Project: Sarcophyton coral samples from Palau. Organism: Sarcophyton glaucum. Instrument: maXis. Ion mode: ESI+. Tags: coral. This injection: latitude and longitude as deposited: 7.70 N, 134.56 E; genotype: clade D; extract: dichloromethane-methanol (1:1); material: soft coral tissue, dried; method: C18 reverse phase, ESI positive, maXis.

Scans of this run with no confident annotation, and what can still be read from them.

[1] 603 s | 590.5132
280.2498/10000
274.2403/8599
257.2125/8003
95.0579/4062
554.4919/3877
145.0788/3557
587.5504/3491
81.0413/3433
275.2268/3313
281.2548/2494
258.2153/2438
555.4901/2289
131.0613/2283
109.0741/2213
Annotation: Mass differences fit 2 H2O to 554.4919.

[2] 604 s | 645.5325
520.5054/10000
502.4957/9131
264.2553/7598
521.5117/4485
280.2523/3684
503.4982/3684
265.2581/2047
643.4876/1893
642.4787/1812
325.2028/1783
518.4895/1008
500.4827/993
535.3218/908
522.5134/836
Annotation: Ranked ion formulas (unconfirmed): C38H69N4O4+ (score 0.16, explains 57%).

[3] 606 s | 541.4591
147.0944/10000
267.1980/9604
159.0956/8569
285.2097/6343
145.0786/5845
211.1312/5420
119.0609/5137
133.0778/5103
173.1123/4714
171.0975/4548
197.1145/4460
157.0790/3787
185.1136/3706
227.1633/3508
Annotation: By mass alone: 119.0609 C7H7N2+.

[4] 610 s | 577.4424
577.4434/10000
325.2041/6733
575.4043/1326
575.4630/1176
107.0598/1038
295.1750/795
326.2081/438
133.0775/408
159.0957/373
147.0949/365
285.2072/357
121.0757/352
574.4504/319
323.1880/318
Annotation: By mass alone: 107.0598 C6H7N2+.

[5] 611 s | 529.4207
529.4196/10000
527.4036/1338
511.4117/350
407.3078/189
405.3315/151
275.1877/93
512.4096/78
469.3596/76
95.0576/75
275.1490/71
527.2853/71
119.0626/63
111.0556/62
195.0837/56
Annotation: Ranked ion formulas (unconfirmed): C29H57N2O6+ (score 0.68, explains 52%). If right, neutral C29H56N2O6, [M+H]+.

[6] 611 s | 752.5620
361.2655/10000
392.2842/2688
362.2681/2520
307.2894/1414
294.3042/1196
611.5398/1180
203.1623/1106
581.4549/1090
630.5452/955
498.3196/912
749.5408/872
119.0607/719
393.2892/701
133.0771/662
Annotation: Mass differences fit C2H8NO4P to 611.5398. Tentative composition C43H79NO7P+. A better scan would help confirm this. Confidence 0.80.

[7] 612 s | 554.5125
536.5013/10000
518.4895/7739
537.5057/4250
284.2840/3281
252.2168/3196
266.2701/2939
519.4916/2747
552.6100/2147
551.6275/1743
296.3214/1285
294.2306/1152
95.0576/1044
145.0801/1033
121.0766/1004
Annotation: Mass differences fit H2O to 536.5013, 2 H2O to 518.4895.

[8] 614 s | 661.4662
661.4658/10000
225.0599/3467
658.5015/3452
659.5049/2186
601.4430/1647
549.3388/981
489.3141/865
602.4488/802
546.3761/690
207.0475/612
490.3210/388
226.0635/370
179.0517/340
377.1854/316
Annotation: Mass differences fit C2H4O2 to 601.4430. Tentative composition C37H66NaO8+.

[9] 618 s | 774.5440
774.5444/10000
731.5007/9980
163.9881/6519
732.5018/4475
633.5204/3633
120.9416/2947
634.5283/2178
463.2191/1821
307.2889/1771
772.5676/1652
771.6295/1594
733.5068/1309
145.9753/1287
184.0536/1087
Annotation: Tentative composition C43H78NNaO7P+. This ion alone may not settle the call. Confidence 0.74.

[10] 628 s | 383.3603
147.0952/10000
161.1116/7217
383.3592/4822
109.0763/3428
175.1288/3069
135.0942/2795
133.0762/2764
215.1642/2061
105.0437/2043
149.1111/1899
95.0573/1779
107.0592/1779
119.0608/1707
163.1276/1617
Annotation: By mass alone: 119.0608 C7H7N2+, 109.0763 C6H9N2+.

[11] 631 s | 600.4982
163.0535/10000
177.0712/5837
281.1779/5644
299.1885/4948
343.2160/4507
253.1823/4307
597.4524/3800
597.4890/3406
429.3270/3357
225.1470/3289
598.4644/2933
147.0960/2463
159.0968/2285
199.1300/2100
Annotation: Unassigned.

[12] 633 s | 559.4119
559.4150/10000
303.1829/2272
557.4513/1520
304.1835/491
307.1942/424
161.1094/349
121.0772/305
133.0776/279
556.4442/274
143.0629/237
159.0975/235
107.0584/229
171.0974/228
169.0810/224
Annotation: Unassigned.

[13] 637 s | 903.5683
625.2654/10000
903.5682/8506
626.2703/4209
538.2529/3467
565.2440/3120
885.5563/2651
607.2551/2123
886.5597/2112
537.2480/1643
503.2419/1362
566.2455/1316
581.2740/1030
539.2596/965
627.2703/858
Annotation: Mass differences fit H2O to 885.5563. [M+H]+ of C55H74N4O7; a weak lead is C=Cc1c(C)c2cc3nc(c4c5nc(cc6[nH]c(cc1[nH]2)c(C)c6CC)C(C)=C5C(=O)OC4(O)C(=O)OC)C(CCC(=O)OCC=C(C)CCCC(C)CCCC(C)CCCC(C)C)C3C or something close to it. A better scan would help confirm this. Confidence 0.57.
Possible structures for C55H74N4O7 [M+H]+ (probability): C=Cc1c(C)c2cc3nc(c4c5nc(cc6[nH]c(cc1[nH]2)c(C)c6CC)C(C)=C5C(=O)OC4(O)C(=O)OC)C(CCC(=O)OCC=C(C)CCCC(C)CCCC(C)CCCC(C)C)C3C 0.57; other 0.43

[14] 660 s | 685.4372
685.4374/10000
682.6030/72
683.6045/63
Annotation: The ion is C42H63NaO4P+. This ion alone may not settle the call.

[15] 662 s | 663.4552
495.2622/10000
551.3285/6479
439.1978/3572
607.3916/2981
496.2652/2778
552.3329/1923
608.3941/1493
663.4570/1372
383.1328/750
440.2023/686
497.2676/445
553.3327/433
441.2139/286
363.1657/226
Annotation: Mass differences fit C4H8 to 607.3916. The ion is C42H64O4P+. A better scan would help confirm this.

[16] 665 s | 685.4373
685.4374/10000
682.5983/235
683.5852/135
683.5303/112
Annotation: The ion is C42H63NaO4P+. This ion alone may not settle the call.

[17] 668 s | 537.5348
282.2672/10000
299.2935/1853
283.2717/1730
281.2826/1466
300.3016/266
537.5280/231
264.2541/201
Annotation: Ranked ion formulas (unconfirmed): C34H69N2O2+ (score 0.08, explains 62%).

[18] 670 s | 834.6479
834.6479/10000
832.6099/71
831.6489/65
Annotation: Tentative composition C47H89NNaO9+. This ion alone may not settle the call.

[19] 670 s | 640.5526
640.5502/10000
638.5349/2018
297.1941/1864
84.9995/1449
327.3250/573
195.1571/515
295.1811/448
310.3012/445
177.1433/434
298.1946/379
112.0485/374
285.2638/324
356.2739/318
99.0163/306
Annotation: Unassigned.

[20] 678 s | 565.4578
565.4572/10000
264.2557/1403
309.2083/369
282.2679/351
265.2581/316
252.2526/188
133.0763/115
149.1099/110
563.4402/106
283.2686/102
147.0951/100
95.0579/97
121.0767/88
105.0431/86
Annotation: Ranked ion formulas (unconfirmed): C33H61N2O5+ (score 0.11, explains 42%).

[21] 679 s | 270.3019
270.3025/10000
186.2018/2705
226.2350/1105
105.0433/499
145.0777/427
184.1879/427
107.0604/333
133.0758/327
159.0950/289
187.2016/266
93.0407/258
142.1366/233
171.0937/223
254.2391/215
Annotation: No confident match or formula.

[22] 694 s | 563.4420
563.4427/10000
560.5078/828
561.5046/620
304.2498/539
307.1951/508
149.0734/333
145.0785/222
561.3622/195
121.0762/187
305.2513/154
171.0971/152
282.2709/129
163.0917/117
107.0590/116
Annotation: No annotation.

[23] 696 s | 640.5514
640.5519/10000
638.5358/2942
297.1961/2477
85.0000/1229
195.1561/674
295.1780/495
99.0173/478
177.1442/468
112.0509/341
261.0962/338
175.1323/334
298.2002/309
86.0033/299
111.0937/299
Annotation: By mass alone: 112.0509 C4H6N3O+.

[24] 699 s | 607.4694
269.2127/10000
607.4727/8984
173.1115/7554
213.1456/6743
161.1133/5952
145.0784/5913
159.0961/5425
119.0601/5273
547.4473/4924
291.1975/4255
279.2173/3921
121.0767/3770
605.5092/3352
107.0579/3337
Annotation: Mass differences fit C2H4O2 to 547.4473. Tentative composition C38H64NaO4+. A better scan would help confirm this. Much of the strong signal is not assigned to this ion.

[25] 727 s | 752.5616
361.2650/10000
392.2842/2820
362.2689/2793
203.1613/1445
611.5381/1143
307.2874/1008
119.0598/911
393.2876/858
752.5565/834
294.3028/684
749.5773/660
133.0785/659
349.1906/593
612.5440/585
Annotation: A weak lead: PE O-38:5, C43H78NO7P, [M+H]+. A better scan would help confirm this. Confidence 0.69.

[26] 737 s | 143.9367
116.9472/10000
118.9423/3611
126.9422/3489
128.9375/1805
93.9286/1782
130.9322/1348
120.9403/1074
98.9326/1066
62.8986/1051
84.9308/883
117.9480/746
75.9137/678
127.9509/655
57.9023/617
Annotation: Likely inorganic or metal-containing ion. Confidence 0.80.

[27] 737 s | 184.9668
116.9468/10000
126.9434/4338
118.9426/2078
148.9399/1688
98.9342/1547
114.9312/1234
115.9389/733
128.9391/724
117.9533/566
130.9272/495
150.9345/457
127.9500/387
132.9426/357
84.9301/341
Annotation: Likely inorganic or metal-containing ion. Confidence 0.80.

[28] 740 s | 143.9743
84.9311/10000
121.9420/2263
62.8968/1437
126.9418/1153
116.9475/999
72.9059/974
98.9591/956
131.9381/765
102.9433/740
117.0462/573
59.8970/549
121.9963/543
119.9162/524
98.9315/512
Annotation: Likely inorganic or metal-containing ion. Confidence 0.80.

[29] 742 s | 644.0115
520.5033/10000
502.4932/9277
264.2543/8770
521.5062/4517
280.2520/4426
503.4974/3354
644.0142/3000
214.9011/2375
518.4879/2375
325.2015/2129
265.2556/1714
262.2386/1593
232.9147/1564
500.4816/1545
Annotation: Likely inorganic or metal-containing ion. A better scan would help confirm this. Confidence 0.78.

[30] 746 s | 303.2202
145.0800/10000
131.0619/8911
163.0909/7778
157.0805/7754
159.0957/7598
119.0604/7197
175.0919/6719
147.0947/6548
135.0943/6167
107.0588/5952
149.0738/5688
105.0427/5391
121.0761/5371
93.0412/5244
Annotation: No confident match or formula.
